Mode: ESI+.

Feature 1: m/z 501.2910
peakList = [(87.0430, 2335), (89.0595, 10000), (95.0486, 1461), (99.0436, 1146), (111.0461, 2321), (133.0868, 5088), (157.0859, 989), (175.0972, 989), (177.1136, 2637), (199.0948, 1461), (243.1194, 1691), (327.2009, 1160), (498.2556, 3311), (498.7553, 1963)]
Best ion formula, uncertain: C22H45O12+. This scan alone may not settle the call. RT = 158 s.
Assigned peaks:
87.0430: C4H7O2+
89.0595: C4H9O2+
95.0486: C6H7O+
99.0436: C5H7O2+
133.0868: C6H13O3+
157.0859: C8H13O3+
175.0972: C8H15O4+
327.2009: C14H31O8+

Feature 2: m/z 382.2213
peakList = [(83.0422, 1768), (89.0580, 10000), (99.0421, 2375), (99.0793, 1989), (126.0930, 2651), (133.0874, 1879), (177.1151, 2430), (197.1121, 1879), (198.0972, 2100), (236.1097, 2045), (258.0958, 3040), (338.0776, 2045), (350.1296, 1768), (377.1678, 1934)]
Best ion formula, uncertain: C20H32NO6+. RT = 159 s

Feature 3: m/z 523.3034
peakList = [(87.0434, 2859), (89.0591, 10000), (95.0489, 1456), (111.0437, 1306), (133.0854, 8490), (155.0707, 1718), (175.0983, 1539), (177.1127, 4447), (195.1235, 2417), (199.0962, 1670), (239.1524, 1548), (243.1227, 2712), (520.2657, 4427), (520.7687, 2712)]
Small ions: 155.0707 C8H11O3+, 89.0591 C4H9O2+, 87.0434 C4H7O2+. Commonly read as 89.0591 (polyethylene glycol unit), though other structures fit. RT = 159 s
